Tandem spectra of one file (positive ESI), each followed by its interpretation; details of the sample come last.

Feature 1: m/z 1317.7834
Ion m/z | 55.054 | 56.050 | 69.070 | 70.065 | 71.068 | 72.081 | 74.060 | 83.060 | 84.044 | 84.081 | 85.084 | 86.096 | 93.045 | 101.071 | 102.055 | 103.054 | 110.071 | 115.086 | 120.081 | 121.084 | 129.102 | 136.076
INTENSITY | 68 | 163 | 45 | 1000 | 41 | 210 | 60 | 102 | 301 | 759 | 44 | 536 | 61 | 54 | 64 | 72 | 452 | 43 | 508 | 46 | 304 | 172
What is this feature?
Fragments with one fitting formula: 136.076 C8H10NO+, 129.102 C6H13N2O+, 120.081 C8H10N+, 110.071 C5H8N3+, 103.054 C8H7+, 102.055 C4H8NO2+, 101.071 C4H9N2O+, 93.045 C5H5N2+, 86.096 C5H12N+, 84.081 C5H10N+, 84.044 C4H6NO+, 83.060 C4H7N2+, 74.060 C3H8NO+, 72.081 C4H10N+, 70.065 C4H8N+, 56.050 C3H6N+, 55.054 C4H7+. Often a marker: 136.076 (tyrosine immonium), 120.081 (phenylalanine immonium), 110.071 (histidine immonium); isomers are possible. Eluted at 4.8 min.

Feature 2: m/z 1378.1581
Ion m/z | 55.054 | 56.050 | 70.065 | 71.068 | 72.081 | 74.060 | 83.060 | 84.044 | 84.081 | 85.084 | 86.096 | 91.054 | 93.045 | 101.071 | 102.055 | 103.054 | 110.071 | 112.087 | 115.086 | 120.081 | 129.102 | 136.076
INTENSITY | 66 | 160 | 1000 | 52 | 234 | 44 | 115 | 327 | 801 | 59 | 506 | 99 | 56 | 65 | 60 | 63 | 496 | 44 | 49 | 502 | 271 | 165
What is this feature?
Fragments with one fitting formula: 136.076 C8H10NO+, 129.102 C6H13N2O+, 120.081 C8H10N+, 110.071 C5H8N3+, 103.054 C8H7+, 102.055 C4H8NO2+, 101.071 C4H9N2O+, 93.045 C5H5N2+, 91.054 C7H7+, 86.096 C5H12N+, 84.081 C5H10N+, 84.044 C4H6NO+, 83.060 C4H7N2+, 72.081 C4H10N+, 70.065 C4H8N+, 56.050 C3H6N+, 55.054 C4H7+. Often a marker: 136.076 (tyrosine immonium), 120.081 (phenylalanine immonium), 110.071 (histidine immonium); isomers are possible. Eluted at 4.8 min.

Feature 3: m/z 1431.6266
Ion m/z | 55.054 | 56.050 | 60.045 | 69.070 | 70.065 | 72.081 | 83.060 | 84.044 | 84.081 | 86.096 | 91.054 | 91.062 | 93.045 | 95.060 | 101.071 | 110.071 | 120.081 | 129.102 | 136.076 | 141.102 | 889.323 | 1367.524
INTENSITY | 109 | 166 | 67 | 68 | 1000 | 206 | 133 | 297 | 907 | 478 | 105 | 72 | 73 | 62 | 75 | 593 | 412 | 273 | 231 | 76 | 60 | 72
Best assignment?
Fragments with one fitting formula: 141.102 C7H13N2O+, 136.076 C8H10NO+, 129.102 C6H13N2O+, 120.081 C8H10N+, 110.071 C5H8N3+, 101.071 C4H9N2O+, 95.060 C5H7N2+, 93.045 C5H5N2+, 91.054 C7H7+, 86.096 C5H12N+, 84.081 C5H10N+, 84.044 C4H6NO+, 83.060 C4H7N2+, 72.081 C4H10N+, 70.065 C4H8N+, 69.070 C5H9+, 60.045 C2H6NO+, 56.050 C3H6N+, 55.054 C4H7+. Often a marker: 136.076 (tyrosine immonium), 120.081 (phenylalanine immonium), 110.071 (histidine immonium); isomers are possible. Eluted at 4.8 min.

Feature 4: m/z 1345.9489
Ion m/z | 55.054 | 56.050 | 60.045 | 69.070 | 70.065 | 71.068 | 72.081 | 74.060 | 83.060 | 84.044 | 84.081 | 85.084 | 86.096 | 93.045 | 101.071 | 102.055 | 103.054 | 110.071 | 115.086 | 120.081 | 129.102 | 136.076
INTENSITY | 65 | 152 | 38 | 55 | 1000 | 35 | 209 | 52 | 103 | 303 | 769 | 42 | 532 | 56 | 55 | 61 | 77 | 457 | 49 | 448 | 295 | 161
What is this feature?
Fragments with one fitting formula: 136.076 C8H10NO+, 129.102 C6H13N2O+, 120.081 C8H10N+, 110.071 C5H8N3+, 103.054 C8H7+, 102.055 C4H8NO2+, 101.071 C4H9N2O+, 93.045 C5H5N2+, 86.096 C5H12N+, 84.081 C5H10N+, 84.044 C4H6NO+, 83.060 C4H7N2+, 74.060 C3H8NO+, 72.081 C4H10N+, 70.065 C4H8N+, 69.070 C5H9+, 56.050 C3H6N+, 55.054 C4H7+. Often a marker: 136.076 (tyrosine immonium), 120.081 (phenylalanine immonium), 110.071 (histidine immonium); isomers are possible. Eluted at 4.8 min.

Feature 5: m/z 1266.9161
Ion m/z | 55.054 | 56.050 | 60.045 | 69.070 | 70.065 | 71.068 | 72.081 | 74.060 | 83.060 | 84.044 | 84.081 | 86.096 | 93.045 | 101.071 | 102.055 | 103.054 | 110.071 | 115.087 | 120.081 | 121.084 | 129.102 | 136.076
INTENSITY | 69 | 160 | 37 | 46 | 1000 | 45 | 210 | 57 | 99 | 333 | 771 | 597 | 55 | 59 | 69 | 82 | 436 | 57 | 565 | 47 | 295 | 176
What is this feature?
Fragments with one fitting formula: 136.076 C8H10NO+, 129.102 C6H13N2O+, 120.081 C8H10N+, 115.087 C5H11N2O+, 110.071 C5H8N3+, 103.054 C8H7+, 102.055 C4H8NO2+, 101.071 C4H9N2O+, 93.045 C5H5N2+, 86.096 C5H12N+, 84.081 C5H10N+, 84.044 C4H6NO+, 83.060 C4H7N2+, 74.060 C3H8NO+, 72.081 C4H10N+, 70.065 C4H8N+, 56.050 C3H6N+, 55.054 C4H7+. Often a marker: 136.076 (tyrosine immonium), 120.081 (phenylalanine immonium), 110.071 (histidine immonium); isomers are possible. Eluted at 4.8 min.

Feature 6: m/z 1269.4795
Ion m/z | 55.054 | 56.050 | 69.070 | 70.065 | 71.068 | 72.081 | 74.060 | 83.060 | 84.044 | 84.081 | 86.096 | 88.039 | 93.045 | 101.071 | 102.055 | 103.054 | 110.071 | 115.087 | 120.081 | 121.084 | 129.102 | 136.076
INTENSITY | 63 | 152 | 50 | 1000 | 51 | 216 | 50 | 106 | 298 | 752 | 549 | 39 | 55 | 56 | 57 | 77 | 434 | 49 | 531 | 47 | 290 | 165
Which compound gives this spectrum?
Fragments with one fitting formula: 136.076 C8H10NO+, 129.102 C6H13N2O+, 120.081 C8H10N+, 110.071 C5H8N3+, 103.054 C8H7+, 102.055 C4H8NO2+, 101.071 C4H9N2O+, 93.045 C5H5N2+, 86.096 C5H12N+, 84.081 C5H10N+, 84.044 C4H6NO+, 83.060 C4H7N2+, 74.060 C3H8NO+, 72.081 C4H10N+, 70.065 C4H8N+, 56.050 C3H6N+, 55.054 C4H7+. Often a marker: 136.076 (tyrosine immonium), 120.081 (phenylalanine immonium), 110.071 (histidine immonium); isomers are possible. Eluted at 4.8 min.

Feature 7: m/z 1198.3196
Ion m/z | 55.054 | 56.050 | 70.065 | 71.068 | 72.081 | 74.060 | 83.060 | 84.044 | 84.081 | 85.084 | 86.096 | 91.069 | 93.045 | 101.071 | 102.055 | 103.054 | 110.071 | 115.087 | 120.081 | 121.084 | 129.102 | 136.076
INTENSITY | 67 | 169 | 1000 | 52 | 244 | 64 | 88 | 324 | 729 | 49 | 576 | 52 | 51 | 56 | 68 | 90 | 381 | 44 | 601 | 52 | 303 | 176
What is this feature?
Fragments with one fitting formula: 136.076 C8H10NO+, 129.102 C6H13N2O+, 120.081 C8H10N+, 110.071 C5H8N3+, 103.054 C8H7+, 102.055 C4H8NO2+, 101.071 C4H9N2O+, 93.045 C5H5N2+, 86.096 C5H12N+, 84.081 C5H10N+, 84.044 C4H6NO+, 83.060 C4H7N2+, 74.060 C3H8NO+, 72.081 C4H10N+, 70.065 C4H8N+, 56.050 C3H6N+, 55.054 C4H7+. Often a marker: 136.076 (tyrosine immonium), 120.081 (phenylalanine immonium), 110.071 (histidine immonium); isomers are possible. Eluted at 4.8 min.

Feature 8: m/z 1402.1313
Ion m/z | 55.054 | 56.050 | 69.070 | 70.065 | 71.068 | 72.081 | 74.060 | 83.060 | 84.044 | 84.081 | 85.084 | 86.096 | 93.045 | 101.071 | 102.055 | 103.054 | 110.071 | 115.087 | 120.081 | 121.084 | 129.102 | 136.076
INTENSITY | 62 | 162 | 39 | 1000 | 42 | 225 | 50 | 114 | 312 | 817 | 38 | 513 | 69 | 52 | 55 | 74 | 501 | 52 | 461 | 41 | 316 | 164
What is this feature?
Fragments with one fitting formula: 136.076 C8H10NO+, 129.102 C6H13N2O+, 120.081 C8H10N+, 115.087 C5H11N2O+, 110.071 C5H8N3+, 103.054 C8H7+, 102.055 C4H8NO2+, 101.071 C4H9N2O+, 93.045 C5H5N2+, 86.096 C5H12N+, 84.081 C5H10N+, 84.044 C4H6NO+, 83.060 C4H7N2+, 74.060 C3H8NO+, 72.081 C4H10N+, 70.065 C4H8N+, 56.050 C3H6N+, 55.054 C4H7+. Often a marker: 136.076 (tyrosine immonium), 120.081 (phenylalanine immonium), 110.071 (histidine immonium); isomers are possible. Eluted at 4.8 min.

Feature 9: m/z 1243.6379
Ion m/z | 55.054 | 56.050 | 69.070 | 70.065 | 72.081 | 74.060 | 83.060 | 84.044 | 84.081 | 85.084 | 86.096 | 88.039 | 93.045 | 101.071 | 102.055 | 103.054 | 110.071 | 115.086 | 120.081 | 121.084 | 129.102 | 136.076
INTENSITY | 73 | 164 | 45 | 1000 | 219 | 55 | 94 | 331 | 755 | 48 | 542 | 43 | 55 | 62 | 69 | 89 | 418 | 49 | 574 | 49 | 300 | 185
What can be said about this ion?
Fragments with one fitting formula: 136.076 C8H10NO+, 129.102 C6H13N2O+, 120.081 C8H10N+, 110.071 C5H8N3+, 103.054 C8H7+, 102.055 C4H8NO2+, 101.071 C4H9N2O+, 93.045 C5H5N2+, 86.096 C5H12N+, 84.081 C5H10N+, 84.044 C4H6NO+, 83.060 C4H7N2+, 74.060 C3H8NO+, 72.081 C4H10N+, 70.065 C4H8N+, 56.050 C3H6N+, 55.054 C4H7+. Often a marker: 136.076 (tyrosine immonium), 120.081 (phenylalanine immonium), 110.071 (histidine immonium); isomers are possible. Eluted at 4.8 min.

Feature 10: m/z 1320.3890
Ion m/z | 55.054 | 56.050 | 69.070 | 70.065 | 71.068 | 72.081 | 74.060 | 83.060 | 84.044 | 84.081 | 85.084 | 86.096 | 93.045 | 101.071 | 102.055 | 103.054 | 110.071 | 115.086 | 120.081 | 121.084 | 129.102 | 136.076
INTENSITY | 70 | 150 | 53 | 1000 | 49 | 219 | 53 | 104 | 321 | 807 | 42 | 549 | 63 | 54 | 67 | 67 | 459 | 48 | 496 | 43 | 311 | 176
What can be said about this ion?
Fragments with one fitting formula: 136.076 C8H10NO+, 129.102 C6H13N2O+, 120.081 C8H10N+, 110.071 C5H8N3+, 103.054 C8H7+, 102.055 C4H8NO2+, 101.071 C4H9N2O+, 93.045 C5H5N2+, 86.096 C5H12N+, 84.081 C5H10N+, 84.044 C4H6NO+, 83.060 C4H7N2+, 74.060 C3H8NO+, 72.081 C4H10N+, 70.065 C4H8N+, 69.070 C5H9+, 56.050 C3H6N+, 55.054 C4H7+. Often a marker: 136.076 (tyrosine immonium), 120.081 (phenylalanine immonium), 110.071 (histidine immonium); isomers are possible. Eluted at 4.8 min.

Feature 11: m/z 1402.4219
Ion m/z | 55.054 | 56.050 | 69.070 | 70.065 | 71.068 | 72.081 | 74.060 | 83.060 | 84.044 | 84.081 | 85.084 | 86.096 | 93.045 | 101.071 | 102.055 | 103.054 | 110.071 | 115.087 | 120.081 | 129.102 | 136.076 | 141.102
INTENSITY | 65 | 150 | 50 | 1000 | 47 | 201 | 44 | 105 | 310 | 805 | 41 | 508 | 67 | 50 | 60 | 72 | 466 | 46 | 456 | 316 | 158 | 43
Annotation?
Fragments with one fitting formula: 136.076 C8H10NO+, 129.102 C6H13N2O+, 120.081 C8H10N+, 110.071 C5H8N3+, 103.054 C8H7+, 102.055 C4H8NO2+, 101.071 C4H9N2O+, 93.045 C5H5N2+, 86.096 C5H12N+, 84.081 C5H10N+, 84.044 C4H6NO+, 83.060 C4H7N2+, 72.081 C4H10N+, 70.065 C4H8N+, 56.050 C3H6N+, 55.054 C4H7+. Often a marker: 136.076 (tyrosine immonium), 120.081 (phenylalanine immonium), 110.071 (histidine immonium); isomers are possible. Eluted at 4.8 min.

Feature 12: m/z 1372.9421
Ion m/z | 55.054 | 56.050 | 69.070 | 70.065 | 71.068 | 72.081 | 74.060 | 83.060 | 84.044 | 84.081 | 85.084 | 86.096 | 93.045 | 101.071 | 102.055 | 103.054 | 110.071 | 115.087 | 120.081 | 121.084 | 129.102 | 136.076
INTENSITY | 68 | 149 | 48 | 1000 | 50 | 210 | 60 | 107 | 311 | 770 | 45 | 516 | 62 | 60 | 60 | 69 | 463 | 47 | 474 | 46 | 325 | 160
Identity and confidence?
Fragments with one fitting formula: 136.076 C8H10NO+, 129.102 C6H13N2O+, 120.081 C8H10N+, 110.071 C5H8N3+, 103.054 C8H7+, 102.055 C4H8NO2+, 101.071 C4H9N2O+, 93.045 C5H5N2+, 86.096 C5H12N+, 84.081 C5H10N+, 84.044 C4H6NO+, 83.060 C4H7N2+, 74.060 C3H8NO+, 72.081 C4H10N+, 70.065 C4H8N+, 56.050 C3H6N+, 55.054 C4H7+. Often a marker: 136.076 (tyrosine immonium), 120.081 (phenylalanine immonium), 110.071 (histidine immonium); isomers are possible. Eluted at 4.8 min.

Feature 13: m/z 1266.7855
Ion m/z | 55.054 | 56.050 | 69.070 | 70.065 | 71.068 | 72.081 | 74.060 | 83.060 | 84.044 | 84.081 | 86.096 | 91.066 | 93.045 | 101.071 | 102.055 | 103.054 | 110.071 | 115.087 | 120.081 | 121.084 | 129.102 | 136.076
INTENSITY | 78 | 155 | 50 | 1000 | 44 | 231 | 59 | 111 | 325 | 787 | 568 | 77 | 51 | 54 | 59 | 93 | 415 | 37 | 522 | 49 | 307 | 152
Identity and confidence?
Fragments with one fitting formula: 136.076 C8H10NO+, 129.102 C6H13N2O+, 120.081 C8H10N+, 110.071 C5H8N3+, 103.054 C8H7+, 102.055 C4H8NO2+, 101.071 C4H9N2O+, 93.045 C5H5N2+, 86.096 C5H12N+, 84.081 C5H10N+, 84.044 C4H6NO+, 83.060 C4H7N2+, 74.060 C3H8NO+, 72.081 C4H10N+, 70.065 C4H8N+, 56.050 C3H6N+, 55.054 C4H7+. Often a marker: 136.076 (tyrosine immonium), 120.081 (phenylalanine immonium), 110.071 (histidine immonium); isomers are possible. Eluted at 4.8 min.

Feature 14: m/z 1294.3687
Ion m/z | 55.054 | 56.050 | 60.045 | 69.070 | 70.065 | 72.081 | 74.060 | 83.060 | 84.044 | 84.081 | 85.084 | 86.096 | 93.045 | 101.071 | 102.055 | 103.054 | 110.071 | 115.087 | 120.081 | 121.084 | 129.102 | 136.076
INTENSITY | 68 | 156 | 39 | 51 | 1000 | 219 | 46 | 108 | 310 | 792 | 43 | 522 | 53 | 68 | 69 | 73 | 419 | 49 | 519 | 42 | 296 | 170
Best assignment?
Fragments with one fitting formula: 136.076 C8H10NO+, 129.102 C6H13N2O+, 120.081 C8H10N+, 110.071 C5H8N3+, 103.054 C8H7+, 102.055 C4H8NO2+, 101.071 C4H9N2O+, 93.045 C5H5N2+, 86.096 C5H12N+, 84.081 C5H10N+, 84.044 C4H6NO+, 83.060 C4H7N2+, 72.081 C4H10N+, 70.065 C4H8N+, 69.070 C5H9+, 56.050 C3H6N+, 55.054 C4H7+. Often a marker: 136.076 (tyrosine immonium), 120.081 (phenylalanine immonium), 110.071 (histidine immonium); isomers are possible. Eluted at 4.8 min.

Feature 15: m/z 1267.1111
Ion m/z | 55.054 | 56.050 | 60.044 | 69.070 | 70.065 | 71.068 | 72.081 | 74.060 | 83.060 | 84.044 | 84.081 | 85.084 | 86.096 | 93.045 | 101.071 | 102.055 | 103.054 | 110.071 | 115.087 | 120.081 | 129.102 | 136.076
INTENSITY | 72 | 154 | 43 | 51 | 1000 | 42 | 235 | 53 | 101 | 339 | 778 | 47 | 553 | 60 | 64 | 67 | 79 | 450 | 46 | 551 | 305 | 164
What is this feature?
Fragments with one fitting formula: 136.076 C8H10NO+, 129.102 C6H13N2O+, 120.081 C8H10N+, 110.071 C5H8N3+, 103.054 C8H7+, 102.055 C4H8NO2+, 101.071 C4H9N2O+, 93.045 C5H5N2+, 86.096 C5H12N+, 84.081 C5H10N+, 84.044 C4H6NO+, 83.060 C4H7N2+, 74.060 C3H8NO+, 72.081 C4H10N+, 70.065 C4H8N+, 69.070 C5H9+, 56.050 C3H6N+, 55.054 C4H7+. Often a marker: 136.076 (tyrosine immonium), 120.081 (phenylalanine immonium), 110.071 (histidine immonium); isomers are possible. Eluted at 4.8 min.

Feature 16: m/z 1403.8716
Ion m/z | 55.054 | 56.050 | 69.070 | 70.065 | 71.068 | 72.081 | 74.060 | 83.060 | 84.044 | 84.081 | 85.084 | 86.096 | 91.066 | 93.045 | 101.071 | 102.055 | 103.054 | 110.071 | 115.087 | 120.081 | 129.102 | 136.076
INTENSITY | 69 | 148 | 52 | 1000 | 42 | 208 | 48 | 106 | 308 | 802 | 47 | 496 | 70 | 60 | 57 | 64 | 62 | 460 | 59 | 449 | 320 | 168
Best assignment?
Fragments with one fitting formula: 136.076 C8H10NO+, 129.102 C6H13N2O+, 120.081 C8H10N+, 115.087 C5H11N2O+, 110.071 C5H8N3+, 103.054 C8H7+, 102.055 C4H8NO2+, 101.071 C4H9N2O+, 93.045 C5H5N2+, 86.096 C5H12N+, 84.081 C5H10N+, 84.044 C4H6NO+, 83.060 C4H7N2+, 72.081 C4H10N+, 70.065 C4H8N+, 69.070 C5H9+, 56.050 C3H6N+, 55.054 C4H7+. Often a marker: 136.076 (tyrosine immonium), 120.081 (phenylalanine immonium), 110.071 (histidine immonium); isomers are possible. Eluted at 4.8 min.

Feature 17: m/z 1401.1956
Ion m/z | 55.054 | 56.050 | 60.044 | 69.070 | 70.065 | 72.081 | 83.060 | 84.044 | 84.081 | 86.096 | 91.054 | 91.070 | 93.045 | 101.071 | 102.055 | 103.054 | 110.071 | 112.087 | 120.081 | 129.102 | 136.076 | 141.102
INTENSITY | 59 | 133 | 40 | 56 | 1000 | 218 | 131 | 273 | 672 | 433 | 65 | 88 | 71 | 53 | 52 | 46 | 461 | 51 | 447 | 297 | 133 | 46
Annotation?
Fragments with one fitting formula: 129.102 C6H13N2O+, 120.081 C8H10N+, 110.071 C5H8N3+, 102.055 C4H8NO2+, 101.071 C4H9N2O+, 93.045 C5H5N2+, 91.054 C7H7+, 86.096 C5H12N+, 84.081 C5H10N+, 84.044 C4H6NO+, 83.060 C4H7N2+, 72.081 C4H10N+, 70.065 C4H8N+, 69.070 C5H9+, 56.050 C3H6N+, 55.054 C4H7+. Often a marker: 120.081 (phenylalanine immonium), 110.071 (histidine immonium), 86.096 (leucine or isoleucine immonium); isomers are possible. Eluted at 4.8 min.

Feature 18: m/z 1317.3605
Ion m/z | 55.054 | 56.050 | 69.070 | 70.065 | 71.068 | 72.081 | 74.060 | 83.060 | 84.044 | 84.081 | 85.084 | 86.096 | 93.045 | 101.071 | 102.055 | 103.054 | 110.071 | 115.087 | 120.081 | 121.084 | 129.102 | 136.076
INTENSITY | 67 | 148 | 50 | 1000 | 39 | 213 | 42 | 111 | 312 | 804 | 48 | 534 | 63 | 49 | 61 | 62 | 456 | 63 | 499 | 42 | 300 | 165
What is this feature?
Fragments with one fitting formula: 136.076 C8H10NO+, 129.102 C6H13N2O+, 120.081 C8H10N+, 115.087 C5H11N2O+, 110.071 C5H8N3+, 103.054 C8H7+, 102.055 C4H8NO2+, 93.045 C5H5N2+, 86.096 C5H12N+, 84.081 C5H10N+, 84.044 C4H6NO+, 83.060 C4H7N2+, 72.081 C4H10N+, 70.065 C4H8N+, 69.070 C5H9+, 56.050 C3H6N+, 55.054 C4H7+. Often a marker: 136.076 (tyrosine immonium), 120.081 (phenylalanine immonium), 110.071 (histidine immonium); isomers are possible. Eluted at 4.8 min.

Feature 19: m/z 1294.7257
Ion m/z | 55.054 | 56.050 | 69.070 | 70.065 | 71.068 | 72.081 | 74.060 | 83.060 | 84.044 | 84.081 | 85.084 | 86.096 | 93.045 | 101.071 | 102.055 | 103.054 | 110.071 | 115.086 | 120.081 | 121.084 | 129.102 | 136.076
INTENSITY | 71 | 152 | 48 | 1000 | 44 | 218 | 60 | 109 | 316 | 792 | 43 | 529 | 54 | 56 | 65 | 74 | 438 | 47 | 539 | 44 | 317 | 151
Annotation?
Fragments with one fitting formula: 136.076 C8H10NO+, 129.102 C6H13N2O+, 120.081 C8H10N+, 110.071 C5H8N3+, 103.054 C8H7+, 102.055 C4H8NO2+, 101.071 C4H9N2O+, 93.045 C5H5N2+, 86.096 C5H12N+, 84.081 C5H10N+, 84.044 C4H6NO+, 83.060 C4H7N2+, 74.060 C3H8NO+, 72.081 C4H10N+, 70.065 C4H8N+, 56.050 C3H6N+, 55.054 C4H7+. Often a marker: 136.076 (tyrosine immonium), 120.081 (phenylalanine immonium), 110.071 (histidine immonium); isomers are possible. Eluted at 4.9 min.

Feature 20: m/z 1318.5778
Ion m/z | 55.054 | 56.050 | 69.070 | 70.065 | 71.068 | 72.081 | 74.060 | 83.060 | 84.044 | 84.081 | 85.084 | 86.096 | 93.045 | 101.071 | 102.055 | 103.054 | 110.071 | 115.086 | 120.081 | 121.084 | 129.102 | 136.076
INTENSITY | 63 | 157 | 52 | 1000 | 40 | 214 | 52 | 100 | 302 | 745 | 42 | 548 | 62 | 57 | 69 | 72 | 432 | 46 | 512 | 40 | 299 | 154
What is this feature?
Fragments with one fitting formula: 136.076 C8H10NO+, 129.102 C6H13N2O+, 120.081 C8H10N+, 110.071 C5H8N3+, 103.054 C8H7+, 102.055 C4H8NO2+, 101.071 C4H9N2O+, 93.045 C5H5N2+, 86.096 C5H12N+, 84.081 C5H10N+, 84.044 C4H6NO+, 83.060 C4H7N2+, 74.060 C3H8NO+, 72.081 C4H10N+, 70.065 C4H8N+, 69.070 C5H9+, 56.050 C3H6N+, 55.054 C4H7+. Often a marker: 136.076 (tyrosine immonium), 120.081 (phenylalanine immonium), 110.071 (histidine immonium); isomers are possible. Eluted at 4.9 min.

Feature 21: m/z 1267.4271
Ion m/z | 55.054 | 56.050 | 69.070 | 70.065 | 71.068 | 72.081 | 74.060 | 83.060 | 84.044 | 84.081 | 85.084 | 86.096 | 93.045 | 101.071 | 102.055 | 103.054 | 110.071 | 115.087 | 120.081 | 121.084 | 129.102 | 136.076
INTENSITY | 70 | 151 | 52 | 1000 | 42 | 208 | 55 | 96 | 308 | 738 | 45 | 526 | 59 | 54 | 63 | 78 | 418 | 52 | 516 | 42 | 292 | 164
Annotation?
Fragments with one fitting formula: 136.076 C8H10NO+, 129.102 C6H13N2O+, 120.081 C8H10N+, 115.087 C5H11N2O+, 110.071 C5H8N3+, 103.054 C8H7+, 102.055 C4H8NO2+, 101.071 C4H9N2O+, 93.045 C5H5N2+, 86.096 C5H12N+, 84.081 C5H10N+, 84.044 C4H6NO+, 83.060 C4H7N2+, 74.060 C3H8NO+, 72.081 C4H10N+, 70.065 C4H8N+, 69.070 C5H9+, 56.050 C3H6N+, 55.054 C4H7+. Often a marker: 136.076 (tyrosine immonium), 120.081 (phenylalanine immonium), 110.071 (histidine immonium); isomers are possible. Eluted at 4.9 min.

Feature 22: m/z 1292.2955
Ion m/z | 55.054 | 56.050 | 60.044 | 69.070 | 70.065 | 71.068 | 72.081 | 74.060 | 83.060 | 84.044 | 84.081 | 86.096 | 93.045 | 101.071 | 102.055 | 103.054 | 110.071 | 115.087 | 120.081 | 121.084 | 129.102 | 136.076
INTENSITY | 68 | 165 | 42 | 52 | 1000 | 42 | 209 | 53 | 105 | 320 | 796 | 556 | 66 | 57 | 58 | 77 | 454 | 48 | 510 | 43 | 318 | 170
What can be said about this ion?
Fragments with one fitting formula: 136.076 C8H10NO+, 129.102 C6H13N2O+, 120.081 C8H10N+, 110.071 C5H8N3+, 103.054 C8H7+, 102.055 C4H8NO2+, 101.071 C4H9N2O+, 93.045 C5H5N2+, 86.096 C5H12N+, 84.081 C5H10N+, 84.044 C4H6NO+, 83.060 C4H7N2+, 74.060 C3H8NO+, 72.081 C4H10N+, 70.065 C4H8N+, 69.070 C5H9+, 56.050 C3H6N+, 55.054 C4H7+. Often a marker: 136.076 (tyrosine immonium), 120.081 (phenylalanine immonium), 110.071 (histidine immonium); isomers are possible. Eluted at 4.9 min.

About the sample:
Source: Mus musculus
Mass spectrometer: Q Exactive
Preparation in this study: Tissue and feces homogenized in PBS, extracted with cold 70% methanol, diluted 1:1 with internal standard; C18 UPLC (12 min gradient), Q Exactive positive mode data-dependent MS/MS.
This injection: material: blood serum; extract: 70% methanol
Study: BAAT knockout mouse metabolome
MassIVE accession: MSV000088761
